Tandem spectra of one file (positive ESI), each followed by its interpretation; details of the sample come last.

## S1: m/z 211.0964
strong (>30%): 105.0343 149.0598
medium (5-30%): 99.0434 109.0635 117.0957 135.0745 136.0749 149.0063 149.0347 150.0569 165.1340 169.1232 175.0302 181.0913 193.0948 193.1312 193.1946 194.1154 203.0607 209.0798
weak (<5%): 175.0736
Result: Ranked ion formulas (unconfirmed): C11H15O4+, score 0.46. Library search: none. Elutes at 143 s.

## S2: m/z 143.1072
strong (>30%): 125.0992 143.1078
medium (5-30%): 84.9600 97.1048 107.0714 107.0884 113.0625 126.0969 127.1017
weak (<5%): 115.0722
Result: The ion is C8H15O2+. This scan alone may not settle the call. Elutes at 141 s.

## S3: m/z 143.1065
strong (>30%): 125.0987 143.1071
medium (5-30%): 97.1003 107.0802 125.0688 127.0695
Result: The ion is C8H15O2+. This scan alone may not settle the call. Elutes at 144 s.

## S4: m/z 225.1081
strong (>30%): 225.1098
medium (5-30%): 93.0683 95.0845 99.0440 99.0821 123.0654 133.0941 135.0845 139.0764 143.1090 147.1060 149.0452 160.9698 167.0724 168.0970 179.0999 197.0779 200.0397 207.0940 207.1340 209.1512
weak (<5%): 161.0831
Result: Losses from the precursor: C2H4 to 197.0779, C5H8O4 to 93.0683. Small ions: 99.0821 C6H11O+. Formula: undetermined. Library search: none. Elutes at 151 s.

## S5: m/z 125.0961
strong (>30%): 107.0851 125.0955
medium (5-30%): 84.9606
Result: Ion C8H13O+, likely [M+H]+ of C8H12O; structure open. This scan alone may not settle the call. Elutes at 136 s.
Peak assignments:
- m/z 107.0851 C8H11+ (loss of H2O)
- m/z 125.0955 C8H13O+ (precursor)

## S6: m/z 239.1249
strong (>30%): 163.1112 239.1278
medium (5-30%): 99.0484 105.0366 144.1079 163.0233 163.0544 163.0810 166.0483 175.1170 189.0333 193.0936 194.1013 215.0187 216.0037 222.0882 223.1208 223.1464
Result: Ion formula probably C13H19O4+. This scan alone may not settle the call. Elutes at 139 s.

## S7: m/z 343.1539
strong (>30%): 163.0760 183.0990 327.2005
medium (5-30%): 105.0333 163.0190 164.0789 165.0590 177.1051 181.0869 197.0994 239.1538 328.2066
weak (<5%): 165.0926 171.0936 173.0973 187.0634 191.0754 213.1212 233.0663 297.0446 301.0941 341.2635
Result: [M+H]+ of C20H22O5, probably Di(propylene glycol) dibenzoate, CC(COCC(C)OC(=O)c1ccccc1)OC(=O)c1ccccc1. Elutes at 138 s.
Peak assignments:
- m/z 105.0333 C7H5O+ benzoyl
- m/z 163.0760 C10H11O2+
- m/z 165.0926 C10H13O2+
- m/z 173.0973 C12H13O+
- m/z 181.0869 C10H13O3+
Ranked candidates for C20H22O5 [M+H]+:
- Di(propylene glycol) dibenzoate, CC(COCC(C)OC(=O)c1ccccc1)OC(=O)c1ccccc1 0.80
- other 0.20

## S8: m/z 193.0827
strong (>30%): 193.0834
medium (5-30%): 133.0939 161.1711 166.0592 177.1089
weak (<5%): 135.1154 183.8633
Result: Ion formula probably C9H14NaO3+. Another ion of the same compound would help confirm this. Elutes at 145 s.

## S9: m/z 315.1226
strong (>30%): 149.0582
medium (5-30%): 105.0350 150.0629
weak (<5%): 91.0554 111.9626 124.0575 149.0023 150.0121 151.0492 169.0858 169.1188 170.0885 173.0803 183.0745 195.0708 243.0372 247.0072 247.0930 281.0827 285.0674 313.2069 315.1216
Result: Ion formula probably C18H19O5+. This scan alone may not settle the call. Elutes at 140 s.
Peak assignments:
- m/z 105.0350 C7H5O+
- m/z 149.0582 C9H9O2+
- m/z 315.1216 C18H19O5+ (precursor)
Ranked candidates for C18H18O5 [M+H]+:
- Diethylene glycol dibenzoate, O=C(OCCOCCOC(=O)c1ccccc1)c1ccccc1 0.13
- other 0.87

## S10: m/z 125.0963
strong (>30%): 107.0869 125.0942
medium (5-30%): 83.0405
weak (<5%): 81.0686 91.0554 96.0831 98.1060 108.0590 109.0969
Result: Losses from the precursor: H2O to 107.0869. Ranked ion formulas (unconfirmed): C8H13O+, score 0.90. Top candidate: [M+H]+ of C8H12O. Under C8H13O+: assigned ions: 107.0869 C8H11+, 91.0554 C7H7+, 81.0686 C6H9+. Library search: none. Elutes at 145 s.

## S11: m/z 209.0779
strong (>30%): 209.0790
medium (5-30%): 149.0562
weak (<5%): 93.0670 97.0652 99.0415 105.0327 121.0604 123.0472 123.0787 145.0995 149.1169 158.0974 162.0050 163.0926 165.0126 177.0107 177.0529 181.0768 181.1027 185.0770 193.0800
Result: Ion formula probably C11H13O4+. This scan alone may not settle the call. Elutes at 142 s.

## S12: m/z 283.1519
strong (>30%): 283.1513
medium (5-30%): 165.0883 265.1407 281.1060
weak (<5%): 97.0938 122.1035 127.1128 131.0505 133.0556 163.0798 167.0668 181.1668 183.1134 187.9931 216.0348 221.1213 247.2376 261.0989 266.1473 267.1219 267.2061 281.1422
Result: Losses from the precursor: H2O to 265.1407. Formula: undetermined. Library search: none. Elutes at 152 s.

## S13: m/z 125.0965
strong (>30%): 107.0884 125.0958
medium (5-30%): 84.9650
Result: The ion is C8H13O+. This scan alone may not settle the call. Elutes at 135 s.

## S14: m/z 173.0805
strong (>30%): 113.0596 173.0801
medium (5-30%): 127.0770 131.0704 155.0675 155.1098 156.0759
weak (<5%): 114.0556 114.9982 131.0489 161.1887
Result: Ion C8H13O4+, likely [M+H]+ of C8H12O4; structure open. Elutes at 150 s.
Peak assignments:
- m/z 113.0596 C6H9O2+ (loss of C2H4O2)
- m/z 127.0770 C7H11O2+ (loss of CH2O2)
- m/z 131.0704 C6H11O3+ (loss of C2H2O)
- m/z 173.0801 C8H13O4+ (precursor)
Ranked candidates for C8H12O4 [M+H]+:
- (6-methyl-2-oxooxan-3-yl) acetate, CC(=O)OC1CCC(C)OC1=O 0.08
- [(3S,4S,5R)-4,5-dimethyl-2-oxooxolan-3-yl] acetate, CC(=O)OC1C(=O)OC(C)C1C 0.03
- other 0.89

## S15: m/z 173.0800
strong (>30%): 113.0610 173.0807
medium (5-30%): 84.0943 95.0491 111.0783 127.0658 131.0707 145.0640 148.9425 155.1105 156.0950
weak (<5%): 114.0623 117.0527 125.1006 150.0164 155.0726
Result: Ion C8H13O4+, likely [M+H]+ of C8H12O4; structure open. Elutes at 149 s.
Peak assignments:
- m/z 95.0491 C6H7O+ (loss of C2H6O3)
- m/z 113.0610 C6H9O2+ (loss of C2H4O2)
- m/z 131.0707 C6H11O3+ (loss of C2H2O)
- m/z 173.0807 C8H13O4+ (precursor)
Ranked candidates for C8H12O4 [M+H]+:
- [(2S,3S)-3-methyl-5-oxooxolan-2-yl]methyl acetate, CC(=O)OCC1OC(=O)CC1C 0.04
- CC(=O)OC1COC2OCCC12 0.04
- Methacrolein diacetate, C=C(C)C(OC(C)=O)OC(C)=O 0.04
- other 0.88

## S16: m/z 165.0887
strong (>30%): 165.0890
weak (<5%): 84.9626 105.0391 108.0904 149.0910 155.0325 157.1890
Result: The ion is C8H14NaO2+. Another ion of the same compound would help confirm this. Elutes at 145 s.

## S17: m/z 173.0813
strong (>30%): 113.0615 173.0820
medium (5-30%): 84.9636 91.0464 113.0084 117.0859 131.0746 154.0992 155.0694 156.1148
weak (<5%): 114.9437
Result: Ion C8H13O4+, likely [M+H]+ of C8H12O4; structure open. This scan alone may not settle the call. Elutes at 152 s.
Peak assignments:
- m/z 113.0615 C6H9O2+ (loss of C2H4O2)
- m/z 155.0694 C8H11O3+ (loss of H2O)
- m/z 173.0820 C8H13O4+ (precursor)

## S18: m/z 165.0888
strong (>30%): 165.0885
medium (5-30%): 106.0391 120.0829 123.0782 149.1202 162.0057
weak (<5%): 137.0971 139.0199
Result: The ion is C8H14NaO2+. Another ion of the same compound would help confirm this. Elutes at 143 s.

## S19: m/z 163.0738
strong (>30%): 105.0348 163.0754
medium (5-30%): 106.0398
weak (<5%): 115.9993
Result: Ion formula probably C10H11O2+. May be an in-source fragment. Elutes at 141 s.
Peak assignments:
- m/z 105.0348 C7H5O+ (loss of C3H6O)
- m/z 163.0754 C10H11O2+ (precursor)

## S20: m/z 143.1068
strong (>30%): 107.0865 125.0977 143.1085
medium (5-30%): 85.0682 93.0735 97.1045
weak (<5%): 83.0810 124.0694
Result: Losses from the precursor: H2O to 125.0977, 2 H2O to 107.0865. Ranked ion formulas (unconfirmed): C8H15O2+, score 0.93. Top candidate: [M+H]+ of C8H14O2. Under C8H15O2+: fragment formulas: 125.0977 C8H13O+, 107.0865 C8H11+. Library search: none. Elutes at 142 s.

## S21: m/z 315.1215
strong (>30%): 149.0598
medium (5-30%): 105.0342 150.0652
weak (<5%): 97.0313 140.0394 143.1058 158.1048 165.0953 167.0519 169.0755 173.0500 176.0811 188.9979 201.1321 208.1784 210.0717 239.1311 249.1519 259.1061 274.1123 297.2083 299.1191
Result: [M+H]+ of C18H18O5, probably Diethylene glycol dibenzoate, O=C(OCCOCCOC(=O)c1ccccc1)c1ccccc1. This scan alone may not settle the call. Elutes at 145 s.
Peak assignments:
- m/z 105.0342 C7H5O+ benzoyl
- m/z 149.0598 C9H9O2+
Ranked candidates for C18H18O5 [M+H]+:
- Diethylene glycol dibenzoate, O=C(OCCOCCOC(=O)c1ccccc1)c1ccccc1 0.82
- other 0.18

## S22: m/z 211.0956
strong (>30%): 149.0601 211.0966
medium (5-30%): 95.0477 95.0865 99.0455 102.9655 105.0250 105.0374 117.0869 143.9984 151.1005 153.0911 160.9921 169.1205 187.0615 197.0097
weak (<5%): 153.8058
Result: [M+H]+ of C11H14O4, probably 2-(2-Hydroxyethoxy)ethyl benzoate, O=C(OCCOCCO)c1ccccc1. This scan alone may not settle the call. Elutes at 139 s.
Peak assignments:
- m/z 95.0477 C6H7O+
- m/z 95.0865 C7H11+
- m/z 99.0455 C5H7O2+
- m/z 149.0601 C9H9O2+ (loss of C2H6O2)
- m/z 153.0911 C9H13O2+ (loss of C2H2O2)
- m/z 211.0966 C11H15O4+ (precursor)
Ranked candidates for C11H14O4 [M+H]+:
- 2-(2-Hydroxyethoxy)ethyl benzoate, O=C(OCCOCCO)c1ccccc1 0.77
- other 0.23

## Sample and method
Source given for the study: environmental samples
Mass spectrometer: maXis
Method: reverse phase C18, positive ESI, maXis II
Material: soil swab near human cadaver
Treatment: cadaver decomposition
Setting: temperate forest facility
Data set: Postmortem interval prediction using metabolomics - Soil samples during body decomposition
